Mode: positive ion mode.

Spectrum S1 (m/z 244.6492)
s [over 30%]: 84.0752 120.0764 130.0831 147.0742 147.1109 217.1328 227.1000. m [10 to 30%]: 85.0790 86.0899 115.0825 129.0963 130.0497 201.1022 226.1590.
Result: Formula: undetermined. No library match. Retention 0.9 min.

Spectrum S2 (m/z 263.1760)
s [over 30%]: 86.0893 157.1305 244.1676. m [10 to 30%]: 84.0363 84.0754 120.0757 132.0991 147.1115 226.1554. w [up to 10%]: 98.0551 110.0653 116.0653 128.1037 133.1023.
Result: By mass alone: 147.1115 C6H15N2O2+. Formula: undetermined. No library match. Retention 0.9 min.

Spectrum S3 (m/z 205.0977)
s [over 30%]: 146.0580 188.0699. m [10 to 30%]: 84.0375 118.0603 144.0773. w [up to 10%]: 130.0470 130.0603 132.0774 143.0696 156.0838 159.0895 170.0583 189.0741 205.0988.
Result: Composition C11H13N2O2+; not identified further. This scan alone may not settle the call. Much of the strong signal is not assigned to this ion. Retention 1.0 min.

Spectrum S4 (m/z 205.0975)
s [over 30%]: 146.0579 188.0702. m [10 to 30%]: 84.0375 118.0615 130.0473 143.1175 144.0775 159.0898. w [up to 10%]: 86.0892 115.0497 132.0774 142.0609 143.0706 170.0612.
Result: Ion C11H13N2O2+, likely [M+H]+ of C11H12N2O2; structure open. Much of the strong signal is not assigned to this ion. Retention 1.0 min.

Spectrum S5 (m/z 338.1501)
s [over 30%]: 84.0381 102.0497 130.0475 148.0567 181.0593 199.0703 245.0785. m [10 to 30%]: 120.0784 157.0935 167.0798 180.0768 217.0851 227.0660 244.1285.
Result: Formula: undetermined. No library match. Retention 1.0 min.

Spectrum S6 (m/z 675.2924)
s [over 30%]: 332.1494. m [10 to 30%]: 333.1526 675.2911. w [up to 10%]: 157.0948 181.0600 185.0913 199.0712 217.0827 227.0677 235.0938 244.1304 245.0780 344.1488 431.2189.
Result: Formula: undetermined. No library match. Retention 1.0 min.

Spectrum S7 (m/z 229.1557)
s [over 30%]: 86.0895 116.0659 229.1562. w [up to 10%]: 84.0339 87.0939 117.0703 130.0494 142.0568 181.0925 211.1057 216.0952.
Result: Ion C11H21N2O3+, likely [M+H]+ of C11H20N2O3; structure open. Much of the strong signal is not assigned to this ion. Retention 1.0 min.

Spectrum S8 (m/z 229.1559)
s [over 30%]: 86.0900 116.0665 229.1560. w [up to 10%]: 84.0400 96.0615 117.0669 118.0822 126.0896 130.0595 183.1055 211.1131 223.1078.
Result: Ion C11H21N2O3+, likely [M+H]+ of C11H20N2O3; structure open. Much of the strong signal is not assigned to this ion. Retention 1.0 min.

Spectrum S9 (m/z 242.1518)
s [over 30%]: 84.0386 86.0909 197.1288 [C10H17N2O2+ loss of CH3NO] 225.1244 [C11H17N2O3+ loss of NH3]. m [10 to 30%]: 129.0615 226.1277. w [up to 10%]: 84.0751 87.0905 147.0729 152.1033 198.1331 227.1023 240.1416 242.1514 [C11H20N3O3+ precursor].
Result: [M+H]+ of C11H19N3O3; a weak lead is CC(C)CC1NC(=O)C(CCC(N)=O)NC1=O or something close to it. This scan alone may not settle the call. Retention 1.0 min.
Structure candidates for C11H19N3O3 [M+H]+, most likely first: CC(C)CC1NC(=O)C(CCC(N)=O)NC1=O (0.59) | other (0.41)

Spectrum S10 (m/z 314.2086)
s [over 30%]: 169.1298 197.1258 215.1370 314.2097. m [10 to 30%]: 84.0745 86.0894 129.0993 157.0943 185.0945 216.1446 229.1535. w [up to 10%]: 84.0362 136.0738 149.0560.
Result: Composition C15H28N3O4+; not identified further. This scan alone may not settle the call. Retention 1.1 min.

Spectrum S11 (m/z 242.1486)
s [over 30%]: 86.0890 197.1265 [C10H17N2O2+ loss of CH3NO] 225.1222 [C11H17N2O3+ loss of NH3]. m [10 to 30%]: 84.0370 226.1257. w [up to 10%]: 129.0598 141.0626 152.1039 169.1283 180.1030 198.1284 242.1474 [C11H20N3O3+ precursor].
Result: Ion C11H20N3O3+, likely [M+H]+ of C11H19N3O3; structure open. Retention 1.1 min.

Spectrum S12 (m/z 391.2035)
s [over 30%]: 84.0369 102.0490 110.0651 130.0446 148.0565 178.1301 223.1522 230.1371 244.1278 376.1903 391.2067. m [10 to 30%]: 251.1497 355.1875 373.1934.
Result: Losses from the precursor: H2O to 373.1934. Formula: undetermined. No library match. Retention 1.1 min.

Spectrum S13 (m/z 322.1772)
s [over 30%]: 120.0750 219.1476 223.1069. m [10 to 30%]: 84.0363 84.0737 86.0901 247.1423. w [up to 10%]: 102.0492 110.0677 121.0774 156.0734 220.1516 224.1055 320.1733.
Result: Composition C16H24N3O4+; not identified further. This scan alone may not settle the call. Much of the strong signal is not assigned to this ion. Retention 1.1 min.

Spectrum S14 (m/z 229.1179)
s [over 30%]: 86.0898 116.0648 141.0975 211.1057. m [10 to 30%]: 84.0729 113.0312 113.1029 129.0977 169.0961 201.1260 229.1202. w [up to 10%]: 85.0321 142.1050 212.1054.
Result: Ion C10H17N2O4+, likely [M+H]+ of C10H16N2O4; structure open. Much of the strong signal is not assigned to this ion. Retention 1.2 min.

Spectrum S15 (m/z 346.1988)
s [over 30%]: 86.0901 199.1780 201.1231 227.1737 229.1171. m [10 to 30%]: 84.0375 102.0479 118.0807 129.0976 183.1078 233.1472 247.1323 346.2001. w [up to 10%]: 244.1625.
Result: Ion C15H28N3O6+, likely [M+H]+ of C15H27N3O6; structure open. Retention 1.2 min.

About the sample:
Source given for the study: Homo sapiens
Acquired on: maXis
Preparation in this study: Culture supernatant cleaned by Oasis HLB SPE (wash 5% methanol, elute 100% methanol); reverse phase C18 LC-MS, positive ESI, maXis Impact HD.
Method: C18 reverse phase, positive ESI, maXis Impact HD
Setting: aerobic
Strain: Staphylococcus epidermidis M23864:W2
Extract: SPE, 100% methanol elution
Material: culture supernatant
Medium: tryptic soy broth
Study: HMP cultures full set
